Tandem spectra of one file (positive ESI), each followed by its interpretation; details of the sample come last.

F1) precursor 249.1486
81.0706 [16] = C6H9+ / 93.0705 [16] = C7H9+ / 95.0497 [20] = C6H7O+ / 95.0861 [16] = C7H11+ / 99.0444 [17] = C5H7O2+ / 107.0859 [16] = C8H11+ / 109.0652 [19] = C7H9O+ / 119.0857 [20] = C9H11+ / 131.0858 [15] = C10H11+ / 133.1015 [17] = C10H13+ / 135.0806 [18] / 147.0806 [17] = C10H11O+ / 161.0961 [22] = C11H13O+ (loss of C4H8O2) / 175.1118 [16] = C12H15O+ (loss of C3H6O2) / 189.0910 [21] = C12H13O2+ (loss of C3H8O) / 189.1277 [26] = C13H17O+ (loss of C2H4O2) / 191.1067 [16] = C12H15O2+ (loss of C3H6O) / 203.1072 [21] = C13H15O2+ (loss of C2H6O) / 203.1430 [25] = C14H19O+ (loss of CH2O2) / 231.1022 [28] / 231.1379 [46] = C15H19O2+ (loss of H2O) / 249.1486 [100] = C15H21O3+ precursor
Annotation: Likely formula C15H20O3 ([M+H]+, ion C15H21O3+). Likely class: Prenol lipids. tR 5.9 min.

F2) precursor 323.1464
81.0704 [5] = C6H9+ / 83.0498 [5] = C5H7O+ / 95.0496 [7] = C6H7O+ / 97.0652 [7] = C6H9O+ / 99.0446 [11] = C5H7O2+ / 107.0860 [5] = C8H11+ / 109.0652 [8] = C7H9O+ / 111.0445 [6] = C6H7O2+ / 113.0601 [6] = C6H9O2+ / 123.0807 [6] / 135.0806 [5] / 139.0754 [5] = C8H11O2+ / 151.0750 [5] = C9H11O2+ / 161.0961 [5] = C11H13O+ / 165.0912 [5] = C10H13O2+ / 179.1064 [8] = C11H15O2+ / 207.1011 [9] / 225.1121 [7] = C12H17O4+ (loss of C3H7NaO2) / 263.1273 [9] / 305.1383 [9] / 305.1751 [8] / 323.1477 [100] = C15H24NaO6+ precursor
Annotation: Likely formula C15H24O6 ([M+Na]+, ion C15H24NaO6+). tR 6.0 min.

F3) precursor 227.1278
81.0705 [51] = C6H9+ / 93.0704 [51] = C7H9+ / 95.0860 [45] = C7H11+ / 97.0653 [34] = C6H9O+ / 99.0446 [51] = C5H7O2+ / 100.1126 [38] / 107.0859 [72] = C8H11+ / 109.0652 [55] = C7H9O+ / 109.1015 [38] = C8H13+ / 113.0601 [38] = C6H9O2+ / 121.1014 [63] / 123.0807 [54] / 125.0599 [44] = C7H9O2+ / 149.0962 [52] = C10H13O+ (loss of C2H6O3) / 153.0910 [63] = C9H13O2+ (loss of C3H6O2) / 163.1117 [71] = C11H15O+ (loss of CH2O2 + H2O) / 167.1068 [63] = C10H15O2+ (loss of C2H4O2) / 181.0862 [52] = C10H13O3+ (loss of C2H6O) / 181.1222 [84] = C11H17O2+ (loss of CH2O2) / 191.1067 [59] = C12H15O2+ (loss of 2 H2O) / 209.1172 [100] = C12H17O3+ (loss of H2O) / 227.1268 [43] = C12H19O4+ precursor
Annotation: Likely formula C12H18O4 ([M+H]+, ion C12H19O4+). tR 6.0 min.

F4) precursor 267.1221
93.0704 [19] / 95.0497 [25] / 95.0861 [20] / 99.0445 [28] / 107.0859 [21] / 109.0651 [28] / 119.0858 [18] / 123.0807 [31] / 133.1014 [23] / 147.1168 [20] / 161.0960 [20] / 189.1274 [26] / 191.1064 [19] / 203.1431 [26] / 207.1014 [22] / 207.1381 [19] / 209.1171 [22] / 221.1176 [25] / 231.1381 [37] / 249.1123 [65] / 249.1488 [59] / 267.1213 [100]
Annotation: Precursor loses H2O to 249.1123, CH2O2 to 221.1176, C2H4O2 to 207.1014. Small ions: 147.1168 C11H15+, 133.1014 C10H13+, 119.0858 C9H11+, 109.0651 C7H9O+, 107.0859 C8H11+, 99.0445 C5H7O2+, 95.0861 C7H11+, 95.0497 C6H7O+, 93.0704 C7H9+. Formula: undetermined. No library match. tR 6.0 min.

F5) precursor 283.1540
93.0705 [18] = C7H9+ / 95.0860 [20] = C7H11+ / 99.0446 [27] = C5H7O2+ / 107.0859 [21] = C8H11+ / 109.0652 [21] = C7H9O+ / 113.0600 [20] = C6H9O2+ / 119.0494 [23] = C8H7O+ / 119.0858 [16] = C9H11+ / 123.0807 [20] / 126.0552 [23] / 135.0805 [17] / 145.1013 [16] = C11H13+ / 149.0962 [17] = C10H13O+ / 159.1169 [17] = C12H15+ / 163.1118 [17] = C11H15O+ / 205.1224 [22] = C13H17O2+ (loss of C2H6O3) / 210.1489 [100] / 219.1381 [27] = C14H19O2+ (loss of CH2O2 + H2O) / 247.1333 [41] = C15H19O3+ (loss of 2 H2O) / 247.1697 [17] / 265.1438 [41] = C15H21O4+ (loss of H2O) / 283.1529 [26] = C15H23O5+ precursor
Annotation: Likely formula C15H22O5 ([M+H]+, ion C15H23O5+). tR 6.0 min.

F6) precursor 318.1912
81.0706 [24] = C6H9+ / 83.0498 [24] = C5H7O+ / 95.0497 [26] = C6H7O+ / 95.0860 [36] = C7H11+ / 97.0653 [62] = C6H9O+ / 99.0446 [100] = C5H7O2+ / 101.0601 [27] = C5H9O2+ / 107.0858 [25] = C8H11+ / 109.0651 [31] = C7H9O+ / 111.0809 [29] = C7H11O+ / 113.0601 [42] = C6H9O2+ / 115.0758 [30] = C6H11O2+ / 123.0807 [33] / 125.0600 [29] = C7H9O2+ / 127.0756 [33] = C7H11O2+ / 137.0963 [25] = C9H13O+ / 153.0910 [24] = C9H13O2+ / 157.0862 [25] = C8H13O3+ / 205.1223 [31] = C13H17O2+ / 223.1326 [43] / 265.1438 [44] = C15H21O4+ (loss of 2 H2O + NH3) / 283.1542 [30] = C15H23O5+ (loss of H2O + NH3)
Annotation: Ion formula probably C15H28NO6+. tR 6.1 min.

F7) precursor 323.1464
95.0497 [8] = C6H7O+ / 95.0861 [5] = C7H11+ / 97.0653 [8] = C6H9O+ / 99.0446 [12] = C5H7O2+ / 109.0651 [8] = C7H9O+ / 113.0602 [6] = C6H9O2+ / 123.0807 [8] / 125.0599 [6] = C7H9O2+ / 135.0807 [5] / 139.0755 [6] = C8H11O2+ / 151.0754 [7] = C9H11O2+ / 161.0963 [7] = C11H13O+ / 165.0909 [7] = C10H13O2+ / 179.1068 [11] = C11H15O2+ / 189.0910 [5] = C12H13O2+ / 207.1013 [11] = C12H15O3+ / 225.1121 [10] = C12H17O4+ (loss of C3H7NaO2) / 259.0850 [6] / 263.1264 [10] = C13H20NaO4+ (loss of C2H4O2) / 305.1373 [10] = C15H22NaO5+ (loss of H2O) / 305.1740 [10] / 323.1467 [100] = C15H24NaO6+ precursor
Annotation: Likely formula C15H24O6 ([M+Na]+, ion C15H24NaO6+). tR 6.1 min.

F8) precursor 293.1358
101.0601 [100] = C5H9O2+ / 209.1073 [4] / 213.1120 [3] / 251.1177 [7] / 293.1362 [52] = C14H22NaO5+ precursor
Annotation: Likely formula C14H22O5 ([M+Na]+, ion C14H22NaO5+). This scan alone may not settle the call. tR 6.1 min.

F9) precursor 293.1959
101.0602 [100] = C5H9O2+ / 209.1074 [4] / 213.1119 [3] / 251.1178 [7]
Annotation: Likely formula C14H28O6 ([M+H]+, ion C14H29O6+). tR 6.1 min.

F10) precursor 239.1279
95.0860 [22] = C7H11+ / 98.9846 [100] / 99.0446 [22] = C5H7O2+ / 107.0860 [25] = C8H11+ / 109.0652 [21] = C7H9O+ / 113.0601 [18] = C6H9O2+ / 119.0858 [22] = C9H11+ / 123.0807 [32] / 125.0963 [22] = C8H13O+ / 127.0157 [57] / 133.1013 [27] = C10H13+ / 137.0963 [30] = C9H13O+ / 155.0468 [67] / 161.0961 [27] = C11H13O+ (loss of C2H6O3) / 165.0909 [20] = C10H13O2+ (loss of C3H6O2) / 175.1118 [25] = C12H15O+ (loss of CH2O2 + H2O) / 179.1067 [38] = C11H15O2+ (loss of C2H4O2) / 193.1224 [36] = C12H17O2+ (loss of CH2O2) / 203.1068 [19] = C13H15O2+ (loss of 2 H2O) / 221.1175 [53] = C13H17O3+ (loss of H2O) / 221.1529 [30] / 239.1276 [41] = C13H19O4+ precursor
Annotation: Composition C13H19O4+; not identified further. tR 6.1 min.

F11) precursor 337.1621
81.0704 [6] = C6H9+ / 83.0497 [6] = C5H7O+ / 93.0705 [6] = C7H9+ / 95.0497 [9] = C6H7O+ / 95.0859 [6] = C7H11+ / 97.0653 [10] = C6H9O+ / 99.0446 [15] = C5H7O2+ / 107.0859 [6] = C8H11+ / 109.0652 [9] = C7H9O+ / 111.0445 [7] = C6H7O2+ / 113.0600 [8] = C6H9O2+ / 123.0806 [9] / 125.0598 [7] = C7H9O2+ / 127.0756 [6] = C7H11O2+ / 135.0804 [5] / 139.0756 [6] = C8H11O2+ / 163.0748 [5] / 165.0909 [6] = C10H13O2+ / 221.1168 [6] / 239.1281 [5] = C13H19O4+ (loss of C3H7NaO2) / 319.1532 [12] = C16H24NaO5+ (loss of H2O) / 337.1626 [100] = C16H26NaO6+ precursor
Annotation: Ion formula probably C16H26NaO6+. tR 6.1 min.

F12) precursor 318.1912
95.0861 [37] = C7H11+ / 97.0653 [85] = C6H9O+ / 99.0445 [100] = C5H7O2+ / 101.0602 [30] = C5H9O2+ / 109.0651 [30] = C7H9O+ / 109.1016 [28] = C8H13+ / 111.0808 [31] = C7H11O+ / 113.0601 [46] = C6H9O2+ / 115.0757 [34] = C6H11O2+ / 123.0807 [40] / 125.0599 [28] = C7H9O2+ / 127.0756 [31] = C7H11O2+ / 137.0962 [30] = C9H13O+ / 153.0912 [26] = C9H13O2+ / 177.1274 [26] = C12H17O+ / 205.1225 [39] = C13H17O2+ / 223.1331 [46] = C13H19O3+ (loss of C2H9NO3) / 237.1487 [29] = C14H21O3+ (loss of CH7NO3) / 241.1432 [25] / 247.1333 [30] = C15H19O3+ (loss of H9NO3) / 265.1440 [42] = C15H21O4+ (loss of 2 H2O + NH3) / 283.1543 [27] = C15H23O5+ (loss of H2O + NH3)
Annotation: Likely formula C15H24O6 ([M+NH4]+, ion C15H28NO6+). tR 6.2 min.

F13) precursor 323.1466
83.0498 [5] = C5H7O+ / 93.0707 [5] = C7H9+ / 95.0497 [6] = C6H7O+ / 95.0860 [6] = C7H11+ / 97.0652 [6] = C6H9O+ / 99.0446 [11] = C5H7O2+ / 109.0653 [8] = C7H9O+ / 113.0601 [6] = C6H9O2+ / 123.0808 [8] / 125.0601 [6] = C7H9O2+ / 135.0806 [6] / 151.0755 [5] = C9H11O2+ / 179.1067 [6] = C11H15O2+ / 207.1009 [6] / 209.0793 [6] = C9H14NaO4+ / 225.1124 [6] = C12H17O4+ (loss of C3H7NaO2) / 259.0849 [8] / 263.1256 [15] = C13H20NaO4+ (loss of C2H4O2) / 287.1646 [6] / 305.1375 [8] = C15H22NaO5+ (loss of H2O) / 305.1743 [10] / 323.1467 [100] = C15H24NaO6+ precursor
Annotation: Likely formula C15H24O6 ([M+Na]+, ion C15H24NaO6+). tR 6.2 min.

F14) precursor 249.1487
95.0497 [23] = C6H7O+ / 105.0703 [13] = C8H9+ / 107.0860 [17] = C8H11+ / 115.0757 [15] = C6H11O2+ / 119.0858 [14] = C9H11+ / 121.1014 [12] / 145.1014 [12] = C11H13+ / 147.0805 [12] = C10H11O+ / 149.0964 [12] = C10H13O+ / 159.0441 [12] / 161.0962 [15] = C11H13O+ (loss of C4H8O2) / 161.1325 [11] = C12H17+ (loss of C3H4O3) / 171.1168 [11] = C13H15+ (loss of C2H6O3) / 185.1324 [13] = C14H17+ (loss of CH2O2 + H2O) / 189.1274 [21] = C13H17O+ (loss of C2H4O2) / 191.1068 [20] = C12H15O2+ (loss of C3H6O) / 203.1431 [27] = C14H19O+ (loss of CH2O2) / 207.1378 [11] = C13H19O2+ (loss of C2H2O) / 221.1537 [14] = C14H21O2+ (loss of CO) / 231.1022 [19] / 231.1377 [34] / 249.1480 [100] = C15H21O3+ precursor
Annotation: Likely formula C15H20O3 ([M+H]+, ion C15H21O3+). Likely class: Prenol lipids. tR 6.2 min.

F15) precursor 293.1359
95.0497 [3] / 99.0445 [5] = C5H7O2+ / 101.0602 [100] = C5H9O2+ / 109.0651 [3] / 111.0808 [8] = C7H11O+ / 177.0910 [4] = C11H13O2+ / 195.1018 [5] = C11H15O3+ (loss of C3H7NaO2) / 209.1075 [9] / 213.1120 [9] = C11H17O4+ (loss of C3H5NaO) / 250.1102 [4] / 251.1178 [17] / 275.1636 [3] / 293.1363 [65] = C14H22NaO5+ precursor
Annotation: Ion formula probably C14H22NaO5+. Another ion of the same compound would help confirm this. tR 6.2 min.

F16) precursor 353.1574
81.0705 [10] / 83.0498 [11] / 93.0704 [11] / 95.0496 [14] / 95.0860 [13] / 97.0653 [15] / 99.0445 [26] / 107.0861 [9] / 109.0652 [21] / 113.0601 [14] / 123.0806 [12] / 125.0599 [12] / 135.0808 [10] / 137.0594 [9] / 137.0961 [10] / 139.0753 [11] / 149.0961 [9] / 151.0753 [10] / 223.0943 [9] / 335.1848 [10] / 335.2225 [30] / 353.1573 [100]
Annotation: Small ions: 125.0599 C7H9O2+, 113.0601 C6H9O2+, 109.0652 C7H9O+, 107.0861 C8H11+, 99.0445 C5H7O2+, 97.0653 C6H9O+, 95.0860 C7H11+, 95.0496 C6H7O+, 93.0704 C7H9+, 83.0498 C5H7O+, 81.0705 C6H9+. Formula: undetermined. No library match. tR 6.2 min.

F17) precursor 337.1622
81.0705 [6] = C6H9+ / 83.0497 [5] = C5H7O+ / 93.0704 [5] = C7H9+ / 95.0497 [9] = C6H7O+ / 95.0861 [5] = C7H11+ / 97.0653 [8] = C6H9O+ / 99.0446 [13] = C5H7O2+ / 101.0601 [7] = C5H9O2+ / 107.0859 [5] = C8H11+ / 109.0652 [8] = C7H9O+ / 111.0442 [6] = C6H7O2+ / 113.0603 [6] = C6H9O2+ / 123.0808 [7] / 125.0599 [6] = C7H9O2+ / 127.0754 [6] = C7H11O2+ / 135.0807 [5] / 139.0756 [5] = C8H11O2+ / 151.0750 [5] = C9H11O2+ / 221.1168 [7] / 239.1274 [6] / 319.1531 [9] = C16H24NaO5+ (loss of H2O) / 337.1625 [100] = C16H26NaO6+ precursor
Annotation: Ion formula probably C16H26NaO6+. tR 6.2 min.

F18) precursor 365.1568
81.0704 [7] = C6H9+ / 83.0499 [7] = C5H7O+ / 93.0705 [8] = C7H9+ / 95.0497 [11] = C6H7O+ / 97.0653 [12] = C6H9O+ / 99.0446 [19] = C5H7O2+ / 107.0861 [7] = C8H11+ / 109.0652 [11] = C7H9O+ / 111.0446 [7] = C6H7O2+ / 111.0810 [8] = C7H11O+ / 113.0601 [10] = C6H9O2+ / 123.0807 [11] / 125.0600 [8] = C7H9O2+ / 127.0754 [8] = C7H11O2+ / 139.0753 [8] = C8H11O2+ / 141.0909 [6] = C8H13O2+ / 151.0756 [8] = C9H11O2+ / 165.0911 [8] = C10H13O2+ / 261.1474 [7] = C14H22NaO3+ / 305.1382 [7] = C15H22NaO5+ (loss of C2H4O2) / 347.1854 [12] / 365.1582 [100] = C17H26NaO7+ precursor
Annotation: Likely formula C17H26O7 ([M+Na]+, ion C17H26NaO7+). tR 6.3 min.

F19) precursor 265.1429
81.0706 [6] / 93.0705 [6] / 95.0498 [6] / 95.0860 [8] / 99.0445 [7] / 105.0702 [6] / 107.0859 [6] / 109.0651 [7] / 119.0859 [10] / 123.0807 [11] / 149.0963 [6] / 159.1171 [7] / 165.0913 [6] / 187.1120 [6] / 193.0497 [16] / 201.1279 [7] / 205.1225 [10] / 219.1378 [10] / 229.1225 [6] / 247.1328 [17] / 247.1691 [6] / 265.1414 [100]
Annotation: Precursor loses H2O to 247.1328, CH2O2 to 219.1378, C2H4O2 to 205.1225, C6H10O4 to 119.0859. Ranked ion formulas (unconfirmed): C15H21O4+ (83% of fragment height). Assuming C15H21O4+: fragment formulas: 247.1328 C15H19O3+, 229.1225 C15H17O2+, 219.1378 C14H19O2+, 205.1225 C13H17O2+, 201.1279 C14H17O+, 193.0497 C10H9O4+, 187.1120 C13H15O+, 165.0913 C10H13O2+, 159.1171 C12H15+, 149.0963 C10H13O+, 119.0859 C9H11+, 109.0651 C7H9O+, 107.0859 C8H11+, 105.0702 C8H9+, 99.0445 C5H7O2+, 95.0860 C7H11+, 95.0498 C6H7O+, 93.0705 C7H9+, 81.0706 C6H9+. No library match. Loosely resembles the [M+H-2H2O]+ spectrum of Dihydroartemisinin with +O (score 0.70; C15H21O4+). tR 6.3 min.

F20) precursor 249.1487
95.0497 [15] = C6H7O+ / 105.0704 [13] = C8H9+ / 107.0861 [14] = C8H11+ / 109.0651 [11] = C7H9O+ / 119.0858 [14] = C9H11+ / 123.0808 [11] / 133.1014 [11] = C10H13+ / 135.0805 [12] / 145.1013 [14] = C11H13+ / 147.1170 [10] = C11H15+ / 161.0962 [16] = C11H13O+ (loss of C4H8O2) / 161.1329 [11] = C12H17+ (loss of C3H4O3) / 175.1116 [10] = C12H15O+ (loss of C3H6O2) / 189.0914 [12] = C12H13O2+ (loss of C3H8O) / 189.1275 [21] = C13H17O+ (loss of C2H4O2) / 191.1067 [12] = C12H15O2+ (loss of C3H6O) / 203.1068 [12] = C13H15O2+ (loss of C2H6O) / 203.1432 [17] = C14H19O+ (loss of CH2O2) / 213.0919 [10] / 231.1019 [22] / 231.1379 [33] = C15H19O2+ (loss of H2O) / 249.1481 [100] = C15H21O3+ precursor
Annotation: Likely formula C15H20O3 ([M+H]+, ion C15H21O3+). Likely class: Prenol lipids. tR 6.3 min.

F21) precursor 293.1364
95.0497 [10] = C6H7O+ / 99.0445 [16] = C5H7O2+ / 101.0602 [50] = C5H9O2+ / 107.0861 [8] = C8H11+ / 109.0652 [9] = C7H9O+ / 111.0444 [8] = C6H7O2+ / 111.0808 [28] = C7H11O+ / 113.0601 [11] = C6H9O2+ / 123.0807 [9] / 149.0234 [19] = C8H5O3+ / 149.0963 [8] = C10H13O+ / 151.0755 [8] = C9H11O2+ / 167.1067 [8] = C10H15O2+ / 175.0755 [9] = C11H11O2+ / 177.0910 [13] = C11H13O2+ / 195.1017 [17] = C11H15O3+ (loss of C3H7NaO2) / 209.1074 [12] / 213.1122 [29] = C11H17O4+ (loss of C3H5NaO) / 251.1177 [24] / 275.1279 [8] / 275.1633 [13] / 293.1364 [100] = C14H22NaO5+ precursor
Annotation: Ion formula probably C14H22NaO5+. This scan alone may not settle the call. tR 6.3 min.

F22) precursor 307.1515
85.0654 [3] = C5H9O+ / 93.0704 [3] = C7H9+ / 95.0497 [5] = C6H7O+ / 97.0654 [3] = C6H9O+ / 99.0445 [9] = C5H7O2+ / 107.0860 [4] = C8H11+ / 109.0653 [5] = C7H9O+ / 111.0444 [4] = C6H7O2+ / 111.0808 [3] = C7H11O+ / 113.0602 [5] = C6H9O2+ / 121.1014 [3] / 123.0809 [5] / 145.1013 [3] = C11H13+ / 149.0963 [4] = C10H13O+ / 151.0753 [3] = C9H11O2+ / 163.1116 [3] = C11H15O+ / 191.1067 [7] = C12H15O2+ / 209.1175 [11] = C12H17O3+ (loss of C3H7NaO2) / 227.1270 [5] = C10H20NaO4+ (loss of C5H4O) / 289.1422 [6] = C15H22NaO4+ (loss of H2O) / 289.1792 [3] / 307.1514 [100] = C15H24NaO5+ precursor
Annotation: Likely formula C15H24O5 ([M+Na]+, ion C15H24NaO5+). tR 6.3 min.

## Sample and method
Organism listed for the study: Lingulodinium
MS platform: Q Exactive
Setting: coastal pier, red tide bloom
Material: sea spray aerosol (PPL extracted)
Method: positive mode
Dataset: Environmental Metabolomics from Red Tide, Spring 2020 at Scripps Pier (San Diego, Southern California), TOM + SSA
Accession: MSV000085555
